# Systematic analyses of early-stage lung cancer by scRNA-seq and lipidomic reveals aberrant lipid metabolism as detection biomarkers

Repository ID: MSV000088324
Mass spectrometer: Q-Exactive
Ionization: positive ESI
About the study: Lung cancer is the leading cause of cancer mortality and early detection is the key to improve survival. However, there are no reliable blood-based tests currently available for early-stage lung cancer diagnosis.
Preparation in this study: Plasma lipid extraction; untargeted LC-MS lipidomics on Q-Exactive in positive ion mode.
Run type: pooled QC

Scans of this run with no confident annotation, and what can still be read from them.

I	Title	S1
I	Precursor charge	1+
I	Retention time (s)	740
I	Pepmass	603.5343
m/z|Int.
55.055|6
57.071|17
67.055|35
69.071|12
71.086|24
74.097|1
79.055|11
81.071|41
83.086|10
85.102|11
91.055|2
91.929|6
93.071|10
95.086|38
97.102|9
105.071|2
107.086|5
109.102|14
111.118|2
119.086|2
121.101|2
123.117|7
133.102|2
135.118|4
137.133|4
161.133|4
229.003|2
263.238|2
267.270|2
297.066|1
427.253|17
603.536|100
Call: Tentative composition C39H71O4+.
Fragment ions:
  m/z 55.055 C4H7+
  m/z 57.071 C4H9+
  m/z 67.055 C5H7+
  m/z 69.071 C5H9+
  m/z 71.086 C5H11+
  m/z 79.055 C6H7+
  m/z 81.071 C6H9+
  m/z 83.086 C6H11+
  m/z 85.102 C6H13+
  m/z 91.055 C7H7+
  m/z 93.071 C7H9+
  m/z 95.086 C7H11+
  m/z 97.102 C7H13+
  m/z 105.071 C8H9+
  m/z 107.086 C8H11+
  m/z 109.102 C8H13+
  m/z 111.118 C8H15+
  m/z 119.086 C9H11+
  m/z 121.101 C9H13+
  m/z 123.117 C9H15+
  m/z 133.102 C10H13+
  m/z 135.118 C10H15+
  m/z 137.133 C10H17+
  m/z 161.133 C12H17+
  m/z 263.238 C18H31O+
  m/z 603.536 C39H71O4+ precursor

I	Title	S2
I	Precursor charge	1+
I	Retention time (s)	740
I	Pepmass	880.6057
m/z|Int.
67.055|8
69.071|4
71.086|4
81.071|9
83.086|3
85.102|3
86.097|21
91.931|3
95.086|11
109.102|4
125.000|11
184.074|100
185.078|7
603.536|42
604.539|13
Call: [M]+ of C49H87NO10P; a weak lead is PC(DiMe(11,5)/MonoMe(9,5)), CCCCCc1cc(C)c(CCCCCCCCC(=O)OC(COC(=O)CCCCCCCCCCc2oc(CCCCC)c(C)c2C)COP(=O)(O)OCC[N+](C)(C)C)o1 or something close to it.
Fragment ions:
  m/z 67.055 C5H7+
  m/z 71.086 C5H11+
  m/z 81.071 C6H9+
  m/z 86.097 C5H12N+
  m/z 95.086 C7H11+
  m/z 109.102 C8H13+
  m/z 125.000 C2H6O4P+
  m/z 184.074 C5H15NO4P+
  m/z 603.536 C39H71O4+

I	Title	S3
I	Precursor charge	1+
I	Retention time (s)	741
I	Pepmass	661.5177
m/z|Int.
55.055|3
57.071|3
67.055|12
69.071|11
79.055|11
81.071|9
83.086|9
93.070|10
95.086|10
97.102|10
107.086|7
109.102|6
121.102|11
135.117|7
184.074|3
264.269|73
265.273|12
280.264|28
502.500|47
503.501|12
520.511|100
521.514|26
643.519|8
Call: Formula candidates: C39H69N2O6+, score 0.11. Low-mass fragments fit 135.117 C10H15+, 121.102 C9H13+, 109.102 C8H13+, 107.086 C8H11+, 97.102 C7H13+, 95.086 C7H11+, 93.070 C7H9+, 83.086 C6H11+, 81.071 C6H9+, 79.055 C6H7+, 69.071 C5H9+, 67.055 C5H7+.

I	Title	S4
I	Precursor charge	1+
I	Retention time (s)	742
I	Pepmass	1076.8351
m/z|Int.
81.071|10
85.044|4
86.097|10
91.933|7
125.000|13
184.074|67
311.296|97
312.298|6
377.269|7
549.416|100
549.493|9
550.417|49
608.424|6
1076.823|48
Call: Low-mass fragments fit 86.097 C5H12N+, 81.071 C6H9+.

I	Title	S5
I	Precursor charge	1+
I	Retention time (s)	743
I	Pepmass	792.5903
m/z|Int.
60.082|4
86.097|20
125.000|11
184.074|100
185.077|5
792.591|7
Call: Likely the lipid PC O-38:6 (C46H82NO7P, [M+H]+).
Fragment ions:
  m/z 86.097 C5H12N+
  m/z 125.000 C2H6O4P+
  m/z 184.074 C5H15NO4P+
  m/z 792.591 C46H83NO7P+ precursor

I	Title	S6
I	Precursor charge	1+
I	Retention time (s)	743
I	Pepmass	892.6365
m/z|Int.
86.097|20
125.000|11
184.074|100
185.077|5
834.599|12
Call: Tentative composition C51H91NO9P+.
Fragment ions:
  m/z 86.097 C5H12N+
  m/z 125.000 C2H6O4P+
  m/z 184.074 C5H15NO4P+

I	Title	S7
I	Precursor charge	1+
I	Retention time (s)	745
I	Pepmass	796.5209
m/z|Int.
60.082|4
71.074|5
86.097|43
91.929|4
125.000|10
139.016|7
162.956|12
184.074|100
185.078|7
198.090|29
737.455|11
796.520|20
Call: Neutral losses: C3H9N to 737.455. Low-mass fragments fit 86.097 C5H12N+.

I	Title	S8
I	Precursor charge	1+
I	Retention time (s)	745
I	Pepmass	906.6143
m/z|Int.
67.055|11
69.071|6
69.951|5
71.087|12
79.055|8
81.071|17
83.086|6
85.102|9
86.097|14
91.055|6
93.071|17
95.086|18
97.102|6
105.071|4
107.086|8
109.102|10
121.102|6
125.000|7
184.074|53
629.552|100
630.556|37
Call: Composition C47H89NO13P+; not identified further. Likely class: Glycerophospholipids. This scan alone may not settle the call.
Fragment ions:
  m/z 67.055 C5H7+
  m/z 69.071 C5H9+
  m/z 71.087 C5H11+
  m/z 79.055 C6H7+
  m/z 81.071 C6H9+
  m/z 83.086 C6H11+
  m/z 85.102 C6H13+
  m/z 91.055 C7H7+
  m/z 93.071 C7H9+
  m/z 95.086 C7H11+
  m/z 97.102 C7H13+
  m/z 105.071 C8H9+
  m/z 107.086 C8H11+
  m/z 109.102 C8H13+
  m/z 121.102 C9H13+
  m/z 125.000 C2H6O4P+
  m/z 184.074 C5H15NO4P+
  m/z 629.552 C41H73O4+

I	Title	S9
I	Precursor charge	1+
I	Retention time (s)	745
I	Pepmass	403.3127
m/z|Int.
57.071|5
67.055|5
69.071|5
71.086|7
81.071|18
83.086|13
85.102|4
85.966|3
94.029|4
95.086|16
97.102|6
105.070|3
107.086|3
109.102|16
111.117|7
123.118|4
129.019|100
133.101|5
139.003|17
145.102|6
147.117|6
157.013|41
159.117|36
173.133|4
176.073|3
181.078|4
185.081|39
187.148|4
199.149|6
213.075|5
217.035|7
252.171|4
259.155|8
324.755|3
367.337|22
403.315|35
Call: Neutral losses: HCl to 367.337. Low-mass fragments fit 159.117 C12H15+, 147.117 C11H15+, 145.102 C11H13+, 111.117 C8H15+, 109.102 C8H13+, 97.102 C7H13+, 95.086 C7H11+, 83.086 C6H11+, 81.071 C6H9+, 71.086 C5H11+, 69.071 C5H9+, 57.071 C4H9+.

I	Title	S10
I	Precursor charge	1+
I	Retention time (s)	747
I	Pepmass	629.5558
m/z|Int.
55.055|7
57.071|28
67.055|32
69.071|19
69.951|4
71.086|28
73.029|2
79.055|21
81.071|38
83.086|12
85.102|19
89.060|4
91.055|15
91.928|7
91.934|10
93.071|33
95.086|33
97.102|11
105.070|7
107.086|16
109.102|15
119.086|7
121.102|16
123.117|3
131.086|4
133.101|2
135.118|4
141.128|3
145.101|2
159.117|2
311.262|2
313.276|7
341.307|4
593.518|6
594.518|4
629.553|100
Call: Tentative composition C37H74NO6+. What was isolated is the M+1 isotope of that ion.

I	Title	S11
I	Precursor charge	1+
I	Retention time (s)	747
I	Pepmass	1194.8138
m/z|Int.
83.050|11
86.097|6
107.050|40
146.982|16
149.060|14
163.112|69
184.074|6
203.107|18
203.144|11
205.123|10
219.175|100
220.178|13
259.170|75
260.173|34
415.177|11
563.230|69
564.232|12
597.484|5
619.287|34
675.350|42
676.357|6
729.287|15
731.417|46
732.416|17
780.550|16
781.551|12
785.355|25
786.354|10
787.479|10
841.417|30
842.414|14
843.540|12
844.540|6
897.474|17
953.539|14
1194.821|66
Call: [M+NH4]+ of C73H108O12, probably Antioxidant 1010, CC(C)(C)c1cc(CCC(=O)OCC(COC(=O)CCc2cc(C(C)(C)C)c(O)c(C(C)(C)C)c2)(COC(=O)CCc2cc(C(C)(C)C)c(O)c(C(C)(C)C)c2)COC(=O)CCc2cc(C(C)(C)C)c(O)c(C(C)(C)C)c2)cc(C(C)(C)C)c1O. This ion alone may not settle the call.
Fragment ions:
  m/z 83.050 C5H7O+
  m/z 107.050 C7H7O+ hydroxybenzyl
  m/z 149.060 C9H9O2+
  m/z 163.112 C11H15O+
  m/z 203.107 C13H15O2+
  m/z 203.144 C14H19O+
  m/z 205.123 C13H17O2+
  m/z 219.175 C15H23O+ (*Cc1cc(C(C)(C)C)c(O)c(C(C)(C)C)c1)
  m/z 259.170 C17H23O2+
  m/z 415.177 C23H27O7+
  m/z 676.357 C39H50NO9+
  m/z 731.417 C44H59O9+
  m/z 732.416 C43H58NO9+
  m/z 780.550 C47H74NO8+
  m/z 785.355 C45H53O12+
  m/z 786.354 C44H52NO12+
  m/z 787.479 C48H67O9+
  m/z 841.417 C49H61O12+
  m/z 842.414 C48H60NO12+
  m/z 843.540 C52H75O9+
  m/z 844.540 C51H74NO9+
  m/z 1194.821 C73H112NO12+ precursor

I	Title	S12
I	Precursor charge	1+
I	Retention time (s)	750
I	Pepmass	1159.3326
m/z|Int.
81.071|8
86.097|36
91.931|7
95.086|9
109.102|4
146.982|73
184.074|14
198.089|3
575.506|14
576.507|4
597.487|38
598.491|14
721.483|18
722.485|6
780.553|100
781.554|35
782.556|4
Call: Low-mass fragments fit 95.086 C7H11+, 86.097 C5H12N+, 81.071 C6H9+.

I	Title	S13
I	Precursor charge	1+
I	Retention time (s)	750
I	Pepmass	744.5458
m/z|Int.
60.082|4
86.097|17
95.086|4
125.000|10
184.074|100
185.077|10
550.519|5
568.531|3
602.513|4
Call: A weak lead: PE 36:3, C41H76NO8P, [M+H]+. What was isolated is the M+2 isotope of that ion.

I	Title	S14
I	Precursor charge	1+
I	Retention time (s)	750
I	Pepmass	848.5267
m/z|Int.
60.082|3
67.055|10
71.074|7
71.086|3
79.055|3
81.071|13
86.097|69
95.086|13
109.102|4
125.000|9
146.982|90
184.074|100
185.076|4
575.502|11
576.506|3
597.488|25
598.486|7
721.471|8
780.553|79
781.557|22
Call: Low-mass fragments fit 95.086 C7H11+, 86.097 C5H12N+, 81.071 C6H9+, 67.055 C5H7+.

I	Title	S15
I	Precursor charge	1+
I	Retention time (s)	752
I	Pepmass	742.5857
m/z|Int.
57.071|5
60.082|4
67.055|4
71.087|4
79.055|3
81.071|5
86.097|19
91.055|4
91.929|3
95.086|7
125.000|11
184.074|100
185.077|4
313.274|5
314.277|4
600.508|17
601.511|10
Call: A weak lead: SM 36:4;O2, C41H77N2O6P, [M+NH4]+.
Fragment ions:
  m/z 57.071 C4H9+
  m/z 67.055 C5H7+
  m/z 81.071 C6H9+
  m/z 86.097 C5H12N+
  m/z 95.086 C7H11+
  m/z 125.000 C2H6O4P+
